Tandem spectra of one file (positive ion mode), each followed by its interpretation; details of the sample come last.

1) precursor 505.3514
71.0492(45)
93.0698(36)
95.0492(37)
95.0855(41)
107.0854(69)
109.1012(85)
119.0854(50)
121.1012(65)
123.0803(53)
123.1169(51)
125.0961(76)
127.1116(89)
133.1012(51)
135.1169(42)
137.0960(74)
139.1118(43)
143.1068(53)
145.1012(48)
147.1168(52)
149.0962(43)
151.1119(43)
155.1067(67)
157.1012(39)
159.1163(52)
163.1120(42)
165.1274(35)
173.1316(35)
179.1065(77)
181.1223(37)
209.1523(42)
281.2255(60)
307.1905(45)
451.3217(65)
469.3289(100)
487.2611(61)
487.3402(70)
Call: Composition C30H49O6+; not identified further. RT 681 s.
Fragment ions: 71.0492 C4H7O+; 93.0698 C7H9+; 95.0492 C6H7O+; 95.0855 C7H11+; 107.0854 C8H11+; 109.1012 C8H13+; 119.0854 C9H11+; 121.1012 C9H13+; 123.0803 C8H11O+; 123.1169 C9H15+; 125.0961 C8H13O+; 127.1116 C8H15O+; 133.1012 C10H13+; 135.1169 C10H15+; 137.0960 C9H13O+; 139.1118 C9H15O+; 143.1068 C8H15O2+; 145.1012 C11H13+; 147.1168 C11H15+; 149.0962 C10H13O+; 151.1119 C10H15O+; 155.1067 C9H15O2+; 157.1012 C12H13+; 159.1163 C12H15+; 163.1120 C11H15O+; 165.1274 C11H17O+; 173.1316 C13H17+; 179.1065 C11H15O2+; 181.1223 C11H17O2+; 281.2255 C21H29+; 307.1905 C18H27O4+; 451.3217 C30H43O3+; 487.3402 C30H47O5+

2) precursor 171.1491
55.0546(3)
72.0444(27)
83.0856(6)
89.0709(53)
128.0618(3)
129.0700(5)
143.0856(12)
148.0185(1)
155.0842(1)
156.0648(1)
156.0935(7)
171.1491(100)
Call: C9H19N2O+; most likely C9H18N2O as [M+H]+. No structure assigned. RT 682 s.
Fragment ions: 55.0546 C4H7+; 72.0444 C3H6NO+; 83.0856 C6H11+; 89.0709 C3H9N2O+; 171.1491 C9H19N2O+ (precursor)
Ranked candidates for C9H18N2O [M+H]+: 3-Cyclohexyl-1,1-dimethylurea, CN(C)C(=O)NC1CCCCC1 0.27; not listed 0.73

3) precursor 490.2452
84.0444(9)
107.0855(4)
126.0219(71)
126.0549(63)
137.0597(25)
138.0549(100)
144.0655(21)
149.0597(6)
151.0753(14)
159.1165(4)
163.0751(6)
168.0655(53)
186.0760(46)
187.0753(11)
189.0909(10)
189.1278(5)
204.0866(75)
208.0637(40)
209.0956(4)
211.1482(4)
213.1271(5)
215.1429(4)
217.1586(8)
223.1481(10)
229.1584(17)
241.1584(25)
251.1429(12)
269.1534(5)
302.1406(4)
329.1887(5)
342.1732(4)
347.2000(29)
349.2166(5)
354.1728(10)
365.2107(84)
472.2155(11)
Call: By mass alone: 168.0655 C8H10NO3+, 144.0655 C6H10NO3+, 138.0549 C7H8NO2+, 126.0549 C6H8NO2+, 84.0444 C4H6NO+. RT 684 s.

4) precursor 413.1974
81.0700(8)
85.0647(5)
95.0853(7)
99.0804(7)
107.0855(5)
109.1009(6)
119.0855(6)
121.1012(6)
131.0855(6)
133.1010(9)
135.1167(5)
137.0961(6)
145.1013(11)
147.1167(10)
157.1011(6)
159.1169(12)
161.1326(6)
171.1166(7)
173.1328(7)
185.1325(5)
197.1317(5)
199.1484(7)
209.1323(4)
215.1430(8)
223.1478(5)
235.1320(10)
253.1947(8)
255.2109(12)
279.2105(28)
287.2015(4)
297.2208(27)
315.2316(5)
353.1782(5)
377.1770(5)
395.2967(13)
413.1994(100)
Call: Mass differences fit 2 H2O to 377.1770. By mass alone: 173.1328 C13H17+, 171.1166 C13H15+, 161.1326 C12H17+, 159.1169 C12H15+, 157.1011 C12H13+, 147.1167 C11H15+, 145.1013 C11H13+, 137.0961 C9H13O+, 135.1167 C10H15+, 133.1010 C10H13+, 131.0855 C10H11+, 121.1012 C9H13+, 119.0855 C9H11+, 109.1009 C8H13+, 107.0855 C8H11+, 99.0804 C6H11O+, 95.0853 C7H11+, 85.0647 C5H9O+, 81.0700 C6H9+. RT 686 s.

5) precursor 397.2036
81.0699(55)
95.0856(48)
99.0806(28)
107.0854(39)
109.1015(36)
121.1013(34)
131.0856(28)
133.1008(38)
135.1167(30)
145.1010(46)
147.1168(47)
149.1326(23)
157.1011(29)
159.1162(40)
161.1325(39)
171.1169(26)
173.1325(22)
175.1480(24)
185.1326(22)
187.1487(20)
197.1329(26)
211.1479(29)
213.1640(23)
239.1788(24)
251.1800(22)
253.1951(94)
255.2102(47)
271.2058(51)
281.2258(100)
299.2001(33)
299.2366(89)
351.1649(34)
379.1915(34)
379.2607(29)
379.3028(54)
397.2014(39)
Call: C21H33O5S+; most likely C21H32O5S as [M+H]+. No structure assigned. Likely class: Steroids and steroid derivatives. RT 690 s.
Fragment ions: 81.0699 C6H9+; 95.0856 C7H11+; 99.0806 C6H11O+; 107.0854 C8H11+; 109.1015 C8H13+; 121.1013 C9H13+; 131.0856 C10H11+; 133.1008 C10H13+; 135.1167 C10H15+; 145.1010 C11H13+; 147.1168 C11H15+; 149.1326 C11H17+; 157.1011 C12H13+; 159.1162 C12H15+; 161.1325 C12H17+; 171.1169 C13H15+; 173.1325 C13H17+; 175.1480 C13H19+; 185.1326 C14H17+; 187.1487 C14H19+; 197.1329 C15H17+; 211.1479 C16H19+; 213.1640 C16H21+; 239.1788 C18H23+; 251.1800 C19H23+; 253.1951 C19H25+; 255.2102 C19H27+; 271.2058 C19H27O+; 299.2001 C20H27O2+; 299.2366 C21H31O+; 397.2014 C21H33O5S+ (precursor)
Ranked candidates for C21H32O5S [M+H]+: CC(=O)C1=CCC2C3CCC4CC(OS(=O)(=O)O)CCC4(C)C3CCC12C (in silico) 0.09; CC(=O)C1CCC2C3CC=C4CCCC(OS(=O)(=O)O)C4(C)C3CCC12C 0.03; not listed 0.88

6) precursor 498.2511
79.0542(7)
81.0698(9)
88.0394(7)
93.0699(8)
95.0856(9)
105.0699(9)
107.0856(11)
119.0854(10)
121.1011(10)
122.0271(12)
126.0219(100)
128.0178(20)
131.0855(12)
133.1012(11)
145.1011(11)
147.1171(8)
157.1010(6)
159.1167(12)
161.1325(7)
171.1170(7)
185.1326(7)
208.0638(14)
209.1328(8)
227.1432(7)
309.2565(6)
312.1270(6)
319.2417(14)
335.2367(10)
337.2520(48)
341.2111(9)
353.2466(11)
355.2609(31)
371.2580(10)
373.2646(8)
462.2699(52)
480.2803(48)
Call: By mass alone: 171.1170 C13H15+, 161.1325 C12H17+, 159.1167 C12H15+, 157.1010 C12H13+, 147.1171 C11H15+, 145.1011 C11H13+, 133.1012 C10H13+, 131.0855 C10H11+, 121.1011 C9H13+, 119.0854 C9H11+, 107.0856 C8H11+, 105.0699 C8H9+, 95.0856 C7H11+, 93.0699 C7H9+, 88.0394 C3H6NO2+, 81.0698 C6H9+, 79.0542 C6H7+. RT 691 s.

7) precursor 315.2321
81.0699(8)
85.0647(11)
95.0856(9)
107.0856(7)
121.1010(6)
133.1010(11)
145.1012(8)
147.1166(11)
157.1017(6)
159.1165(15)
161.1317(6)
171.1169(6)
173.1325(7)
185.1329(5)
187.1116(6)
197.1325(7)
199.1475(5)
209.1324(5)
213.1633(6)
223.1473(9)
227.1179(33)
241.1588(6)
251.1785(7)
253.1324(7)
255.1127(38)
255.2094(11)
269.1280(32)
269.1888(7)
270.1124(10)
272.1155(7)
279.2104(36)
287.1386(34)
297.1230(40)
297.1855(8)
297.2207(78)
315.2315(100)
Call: Composition C21H31O2+; not identified further. RT 692 s.

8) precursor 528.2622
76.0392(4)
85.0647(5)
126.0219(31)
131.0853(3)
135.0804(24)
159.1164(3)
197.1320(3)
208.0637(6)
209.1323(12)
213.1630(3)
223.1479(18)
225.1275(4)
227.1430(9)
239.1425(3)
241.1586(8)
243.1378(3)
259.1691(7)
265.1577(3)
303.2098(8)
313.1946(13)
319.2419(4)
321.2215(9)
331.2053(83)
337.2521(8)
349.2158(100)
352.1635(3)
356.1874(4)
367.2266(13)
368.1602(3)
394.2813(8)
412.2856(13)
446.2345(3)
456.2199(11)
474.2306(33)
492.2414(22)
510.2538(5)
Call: C26H42NO8S+; most likely C26H41NO8S as [M+H]+. No structure assigned. Likely class: Steroids and steroid derivatives. RT 692 s.
Fragment ions: 85.0647 C5H9O+; 126.0219 C2H8NO3S+; 135.0804 C9H11O+; 208.0637 C7H14NO4S+; 209.1323 C16H17+; 223.1479 C17H19+; 227.1430 C16H19O+; 241.1586 C17H21O+; 259.1691 C17H23O2+; 303.2098 C23H27+; 313.1946 C24H25+; 319.2419 C24H31+; 321.2215 C23H29O+; 331.2053 C24H27O+; 337.2521 C24H33O+; 349.2158 C24H29O2+; 367.2266 C24H31O3+; 456.2199 C26H34NO4S+; 474.2306 C26H36NO5S+; 492.2414 C26H38NO6S+; 510.2538 C26H40NO7S+
Ranked candidates for C26H41NO8S [M+H]+: CC(CCC(=O)NCCS(=O)(=O)O)C1CCC2C3C(=O)CC4CC(O)CC(=O)C4(C)C3CC(O)C12C (in silico) 0.13; not listed 0.87

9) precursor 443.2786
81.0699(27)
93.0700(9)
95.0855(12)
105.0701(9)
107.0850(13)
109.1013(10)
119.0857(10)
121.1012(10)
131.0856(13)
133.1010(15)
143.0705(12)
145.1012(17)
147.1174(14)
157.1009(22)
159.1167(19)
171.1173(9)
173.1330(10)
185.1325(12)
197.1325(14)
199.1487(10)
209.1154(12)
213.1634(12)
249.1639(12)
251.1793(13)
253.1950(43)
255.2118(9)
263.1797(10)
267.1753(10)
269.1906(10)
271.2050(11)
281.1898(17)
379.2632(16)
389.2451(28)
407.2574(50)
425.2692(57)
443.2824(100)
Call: Mass differences fit H2O to 425.2692, 2 H2O to 407.2574, CH2O2 + H2O to 379.2632. By mass alone: 173.1330 C13H17+, 171.1173 C13H15+, 159.1167 C12H15+, 157.1009 C12H13+, 147.1174 C11H15+, 145.1012 C11H13+, 143.0705 C7H11O3+, 133.1010 C10H13+, 131.0856 C10H11+, 121.1012 C9H13+, 119.0857 C9H11+, 109.1013 C8H13+, 107.0850 C8H11+, 105.0701 C8H9+, 95.0855 C7H11+, 93.0700 C7H9+, 81.0699 C6H9+. RT 693 s.

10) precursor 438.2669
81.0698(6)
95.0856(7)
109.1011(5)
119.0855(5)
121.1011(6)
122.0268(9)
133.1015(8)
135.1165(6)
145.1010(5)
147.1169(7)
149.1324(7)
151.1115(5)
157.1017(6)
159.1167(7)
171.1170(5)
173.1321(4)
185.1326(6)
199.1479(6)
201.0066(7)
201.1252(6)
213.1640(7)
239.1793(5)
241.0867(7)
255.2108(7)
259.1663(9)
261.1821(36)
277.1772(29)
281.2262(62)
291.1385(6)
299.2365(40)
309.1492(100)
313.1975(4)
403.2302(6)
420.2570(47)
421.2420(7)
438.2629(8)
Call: C24H40NO4S+; most likely C24H39NO4S as [M+H]+. No structure assigned. RT 696 s.

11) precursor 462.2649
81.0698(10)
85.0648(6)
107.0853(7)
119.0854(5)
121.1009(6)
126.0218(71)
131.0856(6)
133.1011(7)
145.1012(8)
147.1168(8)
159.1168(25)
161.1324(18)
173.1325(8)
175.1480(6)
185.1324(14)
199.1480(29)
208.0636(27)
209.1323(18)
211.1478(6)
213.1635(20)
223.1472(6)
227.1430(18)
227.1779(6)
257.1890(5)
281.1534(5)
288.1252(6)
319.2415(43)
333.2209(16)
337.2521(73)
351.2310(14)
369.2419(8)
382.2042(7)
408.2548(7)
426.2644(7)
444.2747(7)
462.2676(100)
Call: Ion formula probably C26H40NO4S+. RT 697 s.
Fragment ions: 81.0698 C6H9+; 85.0648 C5H9O+; 107.0853 C8H11+; 119.0854 C9H11+; 121.1009 C9H13+; 126.0218 C2H8NO3S+; 131.0856 C10H11+; 133.1011 C10H13+; 145.1012 C11H13+; 147.1168 C11H15+; 159.1168 C12H15+; 161.1324 C12H17+; 173.1325 C13H17+; 175.1480 C13H19+; 185.1324 C14H17+; 199.1480 C15H19+; 208.0636 C7H14NO4S+; 209.1323 C16H17+; 211.1478 C16H19+; 213.1635 C16H21+; 223.1472 C17H19+; 227.1430 C16H19O+; 257.1890 C18H25O+; 281.1534 C19H21O2+; 288.1252 C13H22NO4S+; 319.2415 C24H31+; 333.2209 C24H29O+; 337.2521 C24H33O+; 351.2310 C24H31O2+; 369.2419 C24H33O3+; 382.2042 C20H32NO4S+; 408.2548 C26H34NO3+; 426.2644 C26H36NO4+; 462.2676 C26H40NO4S+ (precursor)

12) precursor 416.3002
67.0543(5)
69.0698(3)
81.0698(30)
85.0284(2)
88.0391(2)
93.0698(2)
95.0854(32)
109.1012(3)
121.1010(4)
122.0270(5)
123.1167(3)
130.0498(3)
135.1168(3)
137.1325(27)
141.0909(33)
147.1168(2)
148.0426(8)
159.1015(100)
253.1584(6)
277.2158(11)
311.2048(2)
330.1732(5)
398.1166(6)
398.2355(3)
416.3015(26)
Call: Ion formula probably C22H42NO6+. RT 700 s.
Fragment ions: 67.0543 C5H7+; 81.0698 C6H9+; 95.0854 C7H11+; 121.1010 C9H13+; 137.1325 C10H17+; 141.0909 C8H13O2+; 159.1015 C8H15O3+; 416.3015 C22H42NO6+ (precursor)

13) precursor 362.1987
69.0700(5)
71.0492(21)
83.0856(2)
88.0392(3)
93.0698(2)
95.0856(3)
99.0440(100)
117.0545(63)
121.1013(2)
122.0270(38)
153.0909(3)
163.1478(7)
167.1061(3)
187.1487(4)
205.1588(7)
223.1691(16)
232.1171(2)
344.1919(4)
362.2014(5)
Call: C17H32NO5S+; most likely C17H31NO5S as [M+H]+. No structure assigned. RT 701 s.
Fragment ions: 69.0700 C5H9+; 71.0492 C4H7O+; 99.0440 C5H7O2+; 117.0545 C5H9O3+; 122.0270 C3H8NO2S+; 163.1478 C12H19+; 187.1487 C14H19+; 205.1588 C14H21O+; 223.1691 C14H23O2+; 362.2014 C17H32NO5S+ (precursor)

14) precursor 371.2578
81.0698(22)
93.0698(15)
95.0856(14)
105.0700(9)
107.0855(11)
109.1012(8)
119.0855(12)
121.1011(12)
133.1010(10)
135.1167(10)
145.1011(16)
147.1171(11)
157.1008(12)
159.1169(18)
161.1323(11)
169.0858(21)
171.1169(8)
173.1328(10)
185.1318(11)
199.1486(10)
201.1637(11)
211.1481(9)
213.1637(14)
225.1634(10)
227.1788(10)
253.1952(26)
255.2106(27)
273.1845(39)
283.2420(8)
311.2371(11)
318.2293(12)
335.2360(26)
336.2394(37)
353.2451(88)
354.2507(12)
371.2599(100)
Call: Composition C24H35O3+; not identified further. Likely class: Steroids and steroid derivatives. Possibly formed in the source. RT 701 s.
Fragment ions: 81.0698 C6H9+; 93.0698 C7H9+; 95.0856 C7H11+; 105.0700 C8H9+; 107.0855 C8H11+; 109.1012 C8H13+; 119.0855 C9H11+; 121.1011 C9H13+; 133.1010 C10H13+; 135.1167 C10H15+; 145.1011 C11H13+; 147.1171 C11H15+; 157.1008 C12H13+; 159.1169 C12H15+; 161.1323 C12H17+; 169.0858 C9H13O3+; 171.1169 C13H15+; 173.1328 C13H17+; 185.1318 C14H17+; 199.1486 C15H19+; 201.1637 C15H21+; 211.1481 C16H19+; 213.1637 C16H21+; 225.1634 C17H21+; 227.1788 C17H23+; 253.1952 C19H25+; 255.2106 C19H27+; 273.1845 C18H25O2+; 283.2420 C21H31+; 311.2371 C22H31O+; 335.2360 C24H31O+; 371.2599 C24H35O3+ (precursor)

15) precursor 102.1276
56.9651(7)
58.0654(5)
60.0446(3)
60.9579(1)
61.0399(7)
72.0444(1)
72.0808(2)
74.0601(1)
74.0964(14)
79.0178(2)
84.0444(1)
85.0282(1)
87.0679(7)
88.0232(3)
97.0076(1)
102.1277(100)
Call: Likely Triethylamine, CCN(CC)CC (C6H15N, [M+H]+). RT 701 s.

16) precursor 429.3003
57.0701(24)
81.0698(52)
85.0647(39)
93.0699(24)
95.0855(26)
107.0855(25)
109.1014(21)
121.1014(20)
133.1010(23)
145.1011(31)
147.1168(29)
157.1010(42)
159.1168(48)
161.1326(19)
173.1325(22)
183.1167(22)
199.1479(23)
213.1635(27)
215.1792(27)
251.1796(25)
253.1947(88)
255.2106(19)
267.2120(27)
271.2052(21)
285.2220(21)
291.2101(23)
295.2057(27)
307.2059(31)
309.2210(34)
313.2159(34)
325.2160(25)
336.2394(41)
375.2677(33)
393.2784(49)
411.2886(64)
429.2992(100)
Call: Composition C27H41O4+; not identified further. This scan alone may not settle the call. RT 703 s.
Fragment ions: 57.0701 C4H9+; 81.0698 C6H9+; 85.0647 C5H9O+; 93.0699 C7H9+; 95.0855 C7H11+; 107.0855 C8H11+; 109.1014 C8H13+; 121.1014 C9H13+; 133.1010 C10H13+; 145.1011 C11H13+; 147.1168 C11H15+; 157.1010 C12H13+; 159.1168 C12H15+; 161.1326 C12H17+; 173.1325 C13H17+; 183.1167 C14H15+; 199.1479 C15H19+; 213.1635 C16H21+; 215.1792 C16H23+; 251.1796 C19H23+; 253.1947 C19H25+; 255.2106 C19H27+; 271.2052 C19H27O+; 285.2220 C20H29O+; 295.2057 C21H27O+; 309.2210 C22H29O+; 313.2159 C21H29O2+; 325.2160 C22H29O2+; 375.2677 C27H35O+; 393.2784 C27H37O2+; 411.2886 C27H39O3+; 429.2992 C27H41O4+ (precursor)

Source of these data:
Organism or sample type: Homo sapiens
Method: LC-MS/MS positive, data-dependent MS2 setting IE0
Material: meconium
Project: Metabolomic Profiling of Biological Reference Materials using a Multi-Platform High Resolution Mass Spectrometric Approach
Keywords: Metabolomics, Biofluid
MassIVE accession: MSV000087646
